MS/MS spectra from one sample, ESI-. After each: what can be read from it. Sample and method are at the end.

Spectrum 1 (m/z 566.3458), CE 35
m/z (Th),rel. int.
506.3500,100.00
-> Best ion formula, uncertain: C27H53NO9P-. This scan alone may not settle the call. It comes off at 93.6 min.

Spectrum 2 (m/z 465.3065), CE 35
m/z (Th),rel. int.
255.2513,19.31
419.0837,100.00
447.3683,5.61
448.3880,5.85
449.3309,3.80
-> Best ion formula, uncertain: C23H45O9-. This ion alone may not settle the call. Some main peaks are unassigned, so the spectrum may be mixed. It comes off at 93.6 min.

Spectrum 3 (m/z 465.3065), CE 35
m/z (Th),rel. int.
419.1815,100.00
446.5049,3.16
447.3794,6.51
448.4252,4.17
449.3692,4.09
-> Best ion formula, uncertain: C23H45O9-. This ion alone may not settle the call. Some main peaks are unassigned, so the spectrum may be mixed. It comes off at 93.8 min.

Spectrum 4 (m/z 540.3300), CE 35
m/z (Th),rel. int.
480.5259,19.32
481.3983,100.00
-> Best ion formula, uncertain: C25H51NO9P-. Some main peaks are unassigned, so the spectrum may be mixed. It comes off at 93.7 min.

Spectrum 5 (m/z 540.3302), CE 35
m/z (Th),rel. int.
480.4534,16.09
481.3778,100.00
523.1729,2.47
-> Best ion formula, uncertain: C25H51NO9P-. Some main peaks are unassigned, so the spectrum may be mixed. It comes off at 93.9 min.

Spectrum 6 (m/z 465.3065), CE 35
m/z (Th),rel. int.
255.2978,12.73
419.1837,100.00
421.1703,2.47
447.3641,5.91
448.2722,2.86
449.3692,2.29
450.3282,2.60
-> Best ion formula, uncertain: C23H45O9-. This ion alone may not settle the call. Some main peaks are unassigned, so the spectrum may be mixed. It comes off at 93.8 min.

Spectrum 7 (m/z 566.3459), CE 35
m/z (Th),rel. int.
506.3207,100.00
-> Best ion formula, uncertain: C27H53NO9P-. This scan alone may not settle the call. It comes off at 93.7 min.

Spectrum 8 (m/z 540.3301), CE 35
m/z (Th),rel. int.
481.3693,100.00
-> Best ion formula, uncertain: C25H51NO9P-. Some main peaks are unassigned, so the spectrum may be mixed. It comes off at 93.9 min.

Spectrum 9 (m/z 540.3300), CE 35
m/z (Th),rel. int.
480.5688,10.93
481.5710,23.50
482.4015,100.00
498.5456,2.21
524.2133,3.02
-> Best ion formula, uncertain: C25H51NO9P-. This scan alone may not settle the call. Some main peaks are unassigned, so the spectrum may be mixed. It comes off at 93.6 min.

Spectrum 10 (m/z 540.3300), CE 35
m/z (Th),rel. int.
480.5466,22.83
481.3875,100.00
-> Best ion formula, uncertain: C25H51NO9P-. This scan alone may not settle the call. Some main peaks are unassigned, so the spectrum may be mixed. It comes off at 93.6 min.

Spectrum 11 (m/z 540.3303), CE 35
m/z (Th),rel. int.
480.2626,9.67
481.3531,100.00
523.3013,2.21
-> Best ion formula, uncertain: C25H51NO9P-. This scan alone may not settle the call. Some main peaks are unassigned, so the spectrum may be mixed. It comes off at 94.0 min.

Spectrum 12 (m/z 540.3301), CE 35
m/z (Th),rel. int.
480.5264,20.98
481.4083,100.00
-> Best ion formula, uncertain: C25H51NO9P-. This scan alone may not settle the call. Some main peaks are unassigned, so the spectrum may be mixed. It comes off at 93.7 min.

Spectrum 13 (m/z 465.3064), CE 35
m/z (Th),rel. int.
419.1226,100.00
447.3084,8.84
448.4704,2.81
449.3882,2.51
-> Best ion formula, uncertain: C23H45O9-. This ion alone may not settle the call. Some main peaks are unassigned, so the spectrum may be mixed. It comes off at 93.7 min.

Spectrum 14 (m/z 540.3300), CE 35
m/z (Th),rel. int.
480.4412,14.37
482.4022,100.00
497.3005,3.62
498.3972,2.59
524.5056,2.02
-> Best ion formula, uncertain: C25H51NO9P-. Some main peaks are unassigned, so the spectrum may be mixed. It comes off at 93.6 min.

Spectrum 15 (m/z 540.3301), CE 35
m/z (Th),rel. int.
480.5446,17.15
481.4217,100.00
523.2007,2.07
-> Best ion formula, uncertain: C25H51NO9P-. This scan alone may not settle the call. Some main peaks are unassigned, so the spectrum may be mixed. It comes off at 93.8 min.

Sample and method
Listed for the study as a whole: Petroselinum crispum, blank sample
MS platform: LTQ-FT (Thermo Fisher Scientific)
This injection: cultivar: Paramount; tissue: shoot; treatment: cultivation shelf grown; organism: Petroselinum crispum
Project: LC-MS analysis of parsley
